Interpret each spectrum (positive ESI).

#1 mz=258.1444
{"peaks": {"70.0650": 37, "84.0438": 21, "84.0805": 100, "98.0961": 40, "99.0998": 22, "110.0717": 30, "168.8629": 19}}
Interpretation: Tentative composition C11H20N3O4+. (p = 0.57). tR 778 s. Energy setting: 50.
Assigned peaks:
- m/z 110.0717 C5H8N3+
- m/z 98.0961 C6H12N+
- m/z 84.0805 C5H10N+
- m/z 84.0438 C4H6NO+
- m/z 70.0650 C4H8N+

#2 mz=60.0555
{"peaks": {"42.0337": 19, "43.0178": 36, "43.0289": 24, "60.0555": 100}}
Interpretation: The ion is CH6N3+. Possibly formed in the source. The spectrum may be mixed. tR 780 s. Energy setting: 50.

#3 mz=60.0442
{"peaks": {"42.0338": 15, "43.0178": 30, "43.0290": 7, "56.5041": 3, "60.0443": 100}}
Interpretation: The ion is C2H6NO+. Class: Carboximidic acids and derivatives. Possibly formed in the source. (p = 1.00). tR 786 s. Energy setting: 50.
Assigned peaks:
- m/z 60.0443 C2H6NO+ precursor
- m/z 43.0178 C2H3O+
- m/z 42.0338 C2H4N+

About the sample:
Acquired on: Thermo Orbitrap Exploris 240
Run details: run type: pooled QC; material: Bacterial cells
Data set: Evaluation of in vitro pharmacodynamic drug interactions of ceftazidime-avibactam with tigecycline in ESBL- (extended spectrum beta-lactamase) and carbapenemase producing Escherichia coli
